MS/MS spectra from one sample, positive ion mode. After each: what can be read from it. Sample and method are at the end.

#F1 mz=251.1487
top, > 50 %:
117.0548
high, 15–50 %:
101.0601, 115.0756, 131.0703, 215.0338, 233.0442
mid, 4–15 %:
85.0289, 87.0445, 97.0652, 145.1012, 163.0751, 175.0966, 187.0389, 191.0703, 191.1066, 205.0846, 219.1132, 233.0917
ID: C11H23O6+; most likely C11H22O6 as [M+H]+. No structure assigned. Estimated probability 0.84. RT 242 s.
Peaks:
m/z 85.0289 C4H5O2+
m/z 87.0445 C4H7O2+
m/z 97.0652 C6H9O+
m/z 101.0601 C5H9O2+
m/z 115.0756 C6H11O2+
m/z 117.0548 C5H9O3+
m/z 131.0703 C6H11O3+
m/z 163.0751 C10H11O2+ (CH12O4 lost)
m/z 175.0966 C8H15O4+ (C3H8O2 lost)

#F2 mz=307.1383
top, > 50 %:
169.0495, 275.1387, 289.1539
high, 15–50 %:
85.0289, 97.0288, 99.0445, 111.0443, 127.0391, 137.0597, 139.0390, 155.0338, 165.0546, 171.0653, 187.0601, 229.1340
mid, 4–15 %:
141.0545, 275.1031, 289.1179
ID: C13H23O8+; most likely C13H22O8 as [M+H]+. No structure assigned. Estimated probability 0.91. RT 243 s.
Peaks:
m/z 85.0289 C4H5O2+
m/z 97.0288 C5H5O2+
m/z 99.0445 C5H7O2+
m/z 111.0443 C6H7O2+
m/z 127.0391 C6H7O3+
m/z 137.0597 C8H9O2+
m/z 139.0390 C7H7O3+
m/z 141.0545 C7H9O3+
m/z 155.0338 C7H7O4+
m/z 165.0546 C9H9O3+
m/z 171.0653 C8H11O4+
m/z 187.0601 C8H11O5+

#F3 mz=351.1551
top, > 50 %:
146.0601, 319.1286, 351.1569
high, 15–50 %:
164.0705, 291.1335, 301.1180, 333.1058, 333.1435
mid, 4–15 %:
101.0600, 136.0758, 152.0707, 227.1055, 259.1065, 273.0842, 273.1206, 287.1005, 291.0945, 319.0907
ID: C17H23N2O6+; most likely C17H22N2O6 as [M+H]+. No structure assigned. RT 244 s.

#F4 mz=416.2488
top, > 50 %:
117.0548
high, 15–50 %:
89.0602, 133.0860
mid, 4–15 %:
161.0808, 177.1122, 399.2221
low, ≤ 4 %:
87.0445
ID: Tentatively COC(=O)COCCOCCOCCOCCOCCOCCOCCO or a related isomer (C17H34O10, [M+NH4]+). Class: Carboxylic acids and derivatives. Estimated probability 0.52. RT 256 s.
Peaks:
m/z 89.0602 C4H9O2+
m/z 117.0548 C5H9O3+
m/z 133.0860 C6H13O3+
m/z 161.0808 C7H13O4+
m/z 177.1122 C8H17O4+
Ranked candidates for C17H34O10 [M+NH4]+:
COC(=O)COCCOCCOCCOCCOCCOCCOCCO, p=0.38
none of these, p=0.62

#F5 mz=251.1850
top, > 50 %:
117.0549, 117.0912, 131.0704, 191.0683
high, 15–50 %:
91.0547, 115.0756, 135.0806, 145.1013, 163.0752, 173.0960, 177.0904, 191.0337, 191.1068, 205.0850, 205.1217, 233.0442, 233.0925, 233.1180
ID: Low-mass fragments fit 117.0912 C6H13O2+, 91.0547 C7H7+. Often a marker: 91.0547 (benzyl or tropylium); isomers are possible. RT 257 s.

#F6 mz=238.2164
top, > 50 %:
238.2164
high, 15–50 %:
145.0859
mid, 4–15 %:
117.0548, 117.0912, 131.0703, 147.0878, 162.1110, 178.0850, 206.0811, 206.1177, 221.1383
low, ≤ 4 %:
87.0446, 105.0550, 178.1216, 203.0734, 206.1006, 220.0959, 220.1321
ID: Unknown. RT 255 s.

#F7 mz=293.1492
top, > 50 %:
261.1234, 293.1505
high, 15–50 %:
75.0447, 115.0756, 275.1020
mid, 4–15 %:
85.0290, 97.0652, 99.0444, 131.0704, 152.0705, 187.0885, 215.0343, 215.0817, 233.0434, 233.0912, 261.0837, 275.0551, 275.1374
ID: Best ion formula, uncertain: C15H21N2O4+. Estimated probability 0.57. RT 244 s.
Peaks:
m/z 75.0447 C3H7O2+
m/z 85.0290 C4H5O2+
m/z 97.0652 C6H9O+
m/z 99.0444 C5H7O2+
m/z 115.0756 C6H11O2+
m/z 131.0704 C6H11O3+
m/z 152.0705 C8H10NO2+
m/z 215.0817 C12H11N2O2+ (C3H10O2 lost)
m/z 261.1234 C14H17N2O3+ (CH4O lost)
m/z 293.1505 precursor

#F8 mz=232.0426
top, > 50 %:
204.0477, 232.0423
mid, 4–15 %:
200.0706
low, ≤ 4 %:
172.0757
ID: Best ion formula, uncertain: C12H10NO2S+. Estimated probability 0.63. RT 253 s.
Peaks:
m/z 200.0706 C12H10NO2+ (S lost)
m/z 204.0477 C11H10NOS+ (CO lost)
m/z 232.0423 precursor
Ranked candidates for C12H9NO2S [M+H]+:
5-phenylsulfanylpyridine-2-carboxylic acid, O=C(O)c1ccc(Sc2ccccc2)cn1, p=0.17
4-phenylsulfanylpyridine-2-carboxylic acid, O=C(O)c1cc(Sc2ccccc2)ccn1, p=0.13
none of these, p=0.70

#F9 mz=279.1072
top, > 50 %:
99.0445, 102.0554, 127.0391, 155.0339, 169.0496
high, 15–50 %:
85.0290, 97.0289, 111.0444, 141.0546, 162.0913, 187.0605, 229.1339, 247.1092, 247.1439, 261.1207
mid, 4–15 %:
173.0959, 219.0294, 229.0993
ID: Best ion formula, uncertain: C11H19O8+. Estimated probability 0.70. RT 240 s.
Peaks:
m/z 85.0290 C4H5O2+
m/z 97.0289 C5H5O2+
m/z 99.0445 C5H7O2+
m/z 111.0444 C6H7O2+
m/z 127.0391 C6H7O3+
m/z 141.0546 C7H9O3+
m/z 169.0496 C8H9O4+
m/z 187.0605 C8H11O5+ (C3H8O3 lost)

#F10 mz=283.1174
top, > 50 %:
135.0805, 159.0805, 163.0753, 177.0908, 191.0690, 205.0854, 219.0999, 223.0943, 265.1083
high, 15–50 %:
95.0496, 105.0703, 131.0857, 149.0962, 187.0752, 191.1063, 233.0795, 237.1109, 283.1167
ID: Composition C14H19O6+; not identified further. Estimated probability 0.99. RT 251 s.
Peaks:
m/z 95.0496 C6H7O+
m/z 105.0703 C8H9+
m/z 131.0857 C10H11+
m/z 135.0805 C9H11O+
m/z 149.0962 C10H13O+
m/z 159.0805 C11H11O+
m/z 163.0753 C10H11O2+
m/z 177.0908 C11H13O2+
m/z 187.0752 C12H11O2+ (C2H8O4 lost)
m/z 191.1063 C12H15O2+ (C2H4O4 lost)
m/z 265.1083 C14H17O5+ (H2O lost)
m/z 283.1167 precursor

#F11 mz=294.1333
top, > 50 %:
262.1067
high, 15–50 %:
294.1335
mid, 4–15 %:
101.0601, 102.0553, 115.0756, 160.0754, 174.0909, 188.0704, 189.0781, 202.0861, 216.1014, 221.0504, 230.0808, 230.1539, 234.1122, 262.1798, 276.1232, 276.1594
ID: Composition C15H20NO5+; not identified further. A better scan would help confirm this. RT 241 s.

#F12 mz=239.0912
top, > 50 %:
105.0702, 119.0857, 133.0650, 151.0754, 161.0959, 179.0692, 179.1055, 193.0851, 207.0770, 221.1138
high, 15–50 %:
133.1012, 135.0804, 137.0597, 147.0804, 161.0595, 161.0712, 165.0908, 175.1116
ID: Composition C12H15O5+; not identified further. Estimated probability 0.94. RT 241 s.
Peaks:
m/z 105.0702 C8H9+
m/z 119.0857 C9H11+
m/z 133.0650 C9H9O+
m/z 133.1012 C10H13+
m/z 135.0804 C9H11O+
m/z 137.0597 C8H9O2+
m/z 147.0804 C10H11O+ (C2H4O4 lost)
m/z 151.0754 C9H11O2+ (C3H4O3 lost)
m/z 161.0595 C10H9O2+ (C2H6O3 lost)
m/z 161.0959 C11H13O+ (CH2O4 lost)
m/z 165.0908 C10H13O2+ (C2H2O3 lost)

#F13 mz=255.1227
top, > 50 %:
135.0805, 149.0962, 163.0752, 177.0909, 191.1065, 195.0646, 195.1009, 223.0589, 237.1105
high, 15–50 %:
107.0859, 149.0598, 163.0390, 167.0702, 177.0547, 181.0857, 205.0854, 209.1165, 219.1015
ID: C13H19O5+; most likely C13H18O5 as [M+H]+. No structure assigned. Estimated probability 0.82. RT 251 s.
Peaks:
m/z 107.0859 C8H11+
m/z 135.0805 C9H11O+
m/z 149.0598 C9H9O2+
m/z 149.0962 C10H13O+
m/z 163.0752 C10H11O2+ (C3H8O3 lost)
m/z 167.0702 C9H11O3+ (C4H8O2 lost)
m/z 177.0547 C10H9O3+ (C3H10O2 lost)
m/z 177.0909 C11H13O2+ (C2H6O3 lost)
m/z 181.0857 C10H13O3+ (C3H6O2 lost)
m/z 191.1065 C12H15O2+ (CH2O2 + H2O lost)
m/z 219.1015 C13H15O3+ (2 H2O lost)

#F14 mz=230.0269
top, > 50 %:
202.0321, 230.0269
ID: Best ion formula, uncertain: C12H8NO2S+. Estimated probability 0.65. RT 257 s.
Peaks:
m/z 202.0321 C11H8NOS+ (CO lost)
m/z 230.0269 precursor

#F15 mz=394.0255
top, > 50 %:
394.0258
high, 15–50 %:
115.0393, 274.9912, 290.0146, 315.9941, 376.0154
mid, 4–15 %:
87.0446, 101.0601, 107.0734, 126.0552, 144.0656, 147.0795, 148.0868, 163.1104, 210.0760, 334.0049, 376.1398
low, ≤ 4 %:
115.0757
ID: Losses from the precursor: H2O to 376.0154, C2H4O2 to 334.0049. Tentative formulas, best first: C12H12NO14+, score 0.90. Under C12H12NO14+: peaks explained: 376.0154 C12H10NO13+, 334.0049 C10H8NO12+, 315.9941 C10H6NO11+, 290.0146 C9H8NO10+, 126.0552 C6H8NO2+, 115.0393 C5H7O3+, 87.0446 C4H7O2+. RT 242 s.

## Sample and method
Source given for the study: environmental samples
MS platform: Q Exactive
Preparation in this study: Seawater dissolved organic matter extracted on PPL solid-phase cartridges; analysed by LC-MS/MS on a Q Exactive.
Setting: coastal survey (MBHUI)
Extract: PPL solid phase extraction
Material: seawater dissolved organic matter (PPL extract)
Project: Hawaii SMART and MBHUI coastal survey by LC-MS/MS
Keywords: DOM, Hawaii, Non-targeted LC-MS/MS
